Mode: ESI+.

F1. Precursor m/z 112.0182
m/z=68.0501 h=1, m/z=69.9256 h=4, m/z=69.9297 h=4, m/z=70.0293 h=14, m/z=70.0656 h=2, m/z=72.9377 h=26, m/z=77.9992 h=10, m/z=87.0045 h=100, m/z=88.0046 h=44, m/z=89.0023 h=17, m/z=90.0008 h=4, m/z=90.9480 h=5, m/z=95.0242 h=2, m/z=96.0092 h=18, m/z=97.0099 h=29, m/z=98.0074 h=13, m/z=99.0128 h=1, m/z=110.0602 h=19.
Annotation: No formula scored well. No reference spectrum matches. Retention time: 6.3 min.

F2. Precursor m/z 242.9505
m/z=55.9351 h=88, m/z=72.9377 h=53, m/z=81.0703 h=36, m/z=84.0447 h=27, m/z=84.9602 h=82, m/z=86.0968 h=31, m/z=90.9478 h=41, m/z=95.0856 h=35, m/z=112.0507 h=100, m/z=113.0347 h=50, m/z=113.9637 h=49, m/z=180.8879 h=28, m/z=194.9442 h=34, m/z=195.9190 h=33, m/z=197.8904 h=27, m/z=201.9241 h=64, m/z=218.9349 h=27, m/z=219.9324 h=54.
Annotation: No formula scored well. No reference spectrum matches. Retention time: 6.3 min.

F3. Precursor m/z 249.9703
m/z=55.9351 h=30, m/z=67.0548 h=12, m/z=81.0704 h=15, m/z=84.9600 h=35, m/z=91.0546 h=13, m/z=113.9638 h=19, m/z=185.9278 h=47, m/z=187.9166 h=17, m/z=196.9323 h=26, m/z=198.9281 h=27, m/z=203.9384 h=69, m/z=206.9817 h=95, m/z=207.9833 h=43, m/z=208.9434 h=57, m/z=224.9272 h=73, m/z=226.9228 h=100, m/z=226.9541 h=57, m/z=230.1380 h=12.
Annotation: Likely inorganic or metal-containing ion. Retention time: 6.4 min.

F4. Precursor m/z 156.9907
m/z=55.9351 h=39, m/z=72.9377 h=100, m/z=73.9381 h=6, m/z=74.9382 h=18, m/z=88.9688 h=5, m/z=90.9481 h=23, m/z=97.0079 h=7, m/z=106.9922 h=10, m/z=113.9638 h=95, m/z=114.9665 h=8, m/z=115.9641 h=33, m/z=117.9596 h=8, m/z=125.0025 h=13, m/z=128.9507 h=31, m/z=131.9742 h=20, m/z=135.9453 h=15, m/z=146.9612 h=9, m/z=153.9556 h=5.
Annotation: Likely inorganic or metal-containing ion. Retention time: 6.4 min.

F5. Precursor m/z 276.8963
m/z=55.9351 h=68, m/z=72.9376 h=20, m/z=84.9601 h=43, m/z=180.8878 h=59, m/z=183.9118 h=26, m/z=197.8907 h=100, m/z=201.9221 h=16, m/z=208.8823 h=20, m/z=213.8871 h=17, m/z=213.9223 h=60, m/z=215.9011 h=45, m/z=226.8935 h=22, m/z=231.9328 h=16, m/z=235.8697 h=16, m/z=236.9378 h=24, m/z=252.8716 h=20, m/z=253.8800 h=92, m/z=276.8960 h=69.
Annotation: Likely inorganic or metal-containing ion. Retention time: 6.3 min.

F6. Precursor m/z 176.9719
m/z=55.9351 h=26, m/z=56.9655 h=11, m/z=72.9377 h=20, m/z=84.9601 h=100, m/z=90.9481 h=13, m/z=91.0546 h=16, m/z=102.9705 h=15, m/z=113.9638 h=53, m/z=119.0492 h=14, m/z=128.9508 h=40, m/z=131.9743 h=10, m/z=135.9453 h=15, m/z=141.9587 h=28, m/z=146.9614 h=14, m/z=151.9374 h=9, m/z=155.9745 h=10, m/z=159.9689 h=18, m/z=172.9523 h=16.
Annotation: Likely inorganic or metal-containing ion. Retention time: 6.3 min.

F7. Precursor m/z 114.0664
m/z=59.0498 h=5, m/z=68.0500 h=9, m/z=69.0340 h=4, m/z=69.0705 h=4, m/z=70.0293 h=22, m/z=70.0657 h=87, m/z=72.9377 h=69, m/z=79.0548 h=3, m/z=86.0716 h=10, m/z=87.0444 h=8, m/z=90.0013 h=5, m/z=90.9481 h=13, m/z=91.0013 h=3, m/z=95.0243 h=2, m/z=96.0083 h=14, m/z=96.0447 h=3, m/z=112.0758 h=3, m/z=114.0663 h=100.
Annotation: Ion formula probably C4H8N3O+. Retention time: 6.3 min.

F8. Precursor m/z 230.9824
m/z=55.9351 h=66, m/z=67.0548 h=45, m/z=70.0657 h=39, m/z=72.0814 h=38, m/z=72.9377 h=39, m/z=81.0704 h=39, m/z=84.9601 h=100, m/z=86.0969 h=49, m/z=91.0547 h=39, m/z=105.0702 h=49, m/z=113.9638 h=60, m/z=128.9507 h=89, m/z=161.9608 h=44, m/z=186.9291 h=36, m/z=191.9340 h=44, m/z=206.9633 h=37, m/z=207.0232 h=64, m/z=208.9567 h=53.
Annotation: Probably not a sample metabolite as such: iron adduct ion, FeC6H9NO5+. Retention time: 6.3 min.

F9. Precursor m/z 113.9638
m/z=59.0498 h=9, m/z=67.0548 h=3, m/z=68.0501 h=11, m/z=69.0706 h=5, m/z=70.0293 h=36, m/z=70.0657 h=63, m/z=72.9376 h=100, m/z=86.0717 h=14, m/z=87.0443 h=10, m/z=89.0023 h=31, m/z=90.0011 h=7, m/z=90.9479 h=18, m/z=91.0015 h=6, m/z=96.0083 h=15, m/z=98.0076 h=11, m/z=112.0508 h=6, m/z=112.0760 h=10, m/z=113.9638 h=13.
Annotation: Probably not a sample metabolite as such: iron adduct ion, FeC2H4NO+. This scan alone may not settle the call. Retention time: 6.3 min.

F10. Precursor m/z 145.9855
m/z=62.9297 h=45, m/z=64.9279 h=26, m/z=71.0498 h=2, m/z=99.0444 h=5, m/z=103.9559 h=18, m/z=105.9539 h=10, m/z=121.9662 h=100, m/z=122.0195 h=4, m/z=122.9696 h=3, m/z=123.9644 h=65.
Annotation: Likely inorganic or metal-containing ion. Retention time: 6.3 min.

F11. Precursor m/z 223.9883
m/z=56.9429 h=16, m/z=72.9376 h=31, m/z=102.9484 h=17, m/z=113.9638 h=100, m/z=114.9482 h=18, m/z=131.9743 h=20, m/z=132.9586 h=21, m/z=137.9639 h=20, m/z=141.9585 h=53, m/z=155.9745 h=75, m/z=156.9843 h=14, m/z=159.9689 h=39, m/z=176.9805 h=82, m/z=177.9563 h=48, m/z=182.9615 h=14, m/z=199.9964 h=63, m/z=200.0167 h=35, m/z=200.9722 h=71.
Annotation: Likely inorganic or metal-containing ion. Retention time: 6.3 min.

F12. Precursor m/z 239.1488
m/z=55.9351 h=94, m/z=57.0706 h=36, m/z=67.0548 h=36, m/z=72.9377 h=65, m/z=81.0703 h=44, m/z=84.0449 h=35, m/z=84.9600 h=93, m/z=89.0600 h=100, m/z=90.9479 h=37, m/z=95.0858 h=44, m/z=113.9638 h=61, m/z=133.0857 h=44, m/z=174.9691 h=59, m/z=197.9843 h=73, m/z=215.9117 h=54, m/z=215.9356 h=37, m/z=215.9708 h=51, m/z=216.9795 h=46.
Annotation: Fragments with one fitting formula: 89.0600 C4H9O2+, 84.0449 C4H6NO+, 81.0703 C6H9+, 67.0548 C5H7+, 57.0706 C4H9+. Often a marker: 89.0600 (polyethylene glycol unit), 84.0449 (glutamate or glutamine fragment); isomers are possible. No formula scored well. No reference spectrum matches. Retention time: 6.3 min.

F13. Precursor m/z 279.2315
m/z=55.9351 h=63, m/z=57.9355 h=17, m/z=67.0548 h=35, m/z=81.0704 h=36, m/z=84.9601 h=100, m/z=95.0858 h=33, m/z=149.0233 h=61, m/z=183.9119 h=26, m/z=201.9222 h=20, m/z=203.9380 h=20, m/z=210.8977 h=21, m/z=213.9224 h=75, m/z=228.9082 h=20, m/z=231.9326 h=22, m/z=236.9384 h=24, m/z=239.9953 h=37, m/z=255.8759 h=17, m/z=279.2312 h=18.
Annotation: Ion formula probably C18H31O2+. Some main peaks are unassigned, so the spectrum may be mixed. Retention time: 6.4 min.

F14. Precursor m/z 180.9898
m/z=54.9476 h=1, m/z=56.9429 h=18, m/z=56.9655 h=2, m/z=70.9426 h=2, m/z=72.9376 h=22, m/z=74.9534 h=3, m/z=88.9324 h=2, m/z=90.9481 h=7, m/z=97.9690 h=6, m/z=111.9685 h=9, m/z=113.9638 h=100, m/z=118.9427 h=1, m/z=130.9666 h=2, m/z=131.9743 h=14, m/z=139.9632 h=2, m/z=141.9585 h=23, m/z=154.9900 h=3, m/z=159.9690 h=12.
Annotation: Likely inorganic or metal-containing ion. Retention time: 6.3 min.

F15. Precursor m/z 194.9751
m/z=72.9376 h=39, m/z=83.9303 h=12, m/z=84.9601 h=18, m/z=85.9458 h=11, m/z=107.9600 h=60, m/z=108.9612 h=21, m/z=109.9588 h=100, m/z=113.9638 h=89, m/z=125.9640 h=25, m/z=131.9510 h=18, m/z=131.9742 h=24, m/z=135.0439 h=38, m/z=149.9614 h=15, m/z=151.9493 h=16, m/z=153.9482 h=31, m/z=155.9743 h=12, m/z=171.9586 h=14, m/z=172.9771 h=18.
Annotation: Likely inorganic or metal-containing ion. Retention time: 6.3 min.

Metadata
Sample origin: Mus musculus
Mass spectrometer: Q Exactive Plus
Study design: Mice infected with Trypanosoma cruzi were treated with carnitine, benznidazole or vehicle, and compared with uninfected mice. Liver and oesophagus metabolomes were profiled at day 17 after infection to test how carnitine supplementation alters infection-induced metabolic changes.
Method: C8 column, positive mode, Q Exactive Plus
Material: oesophagus
Health: acute Chagas disease
Treatment: infected, vehicle (water)
Time: 17 days after infection
Strain: C3H/HeJ
Title: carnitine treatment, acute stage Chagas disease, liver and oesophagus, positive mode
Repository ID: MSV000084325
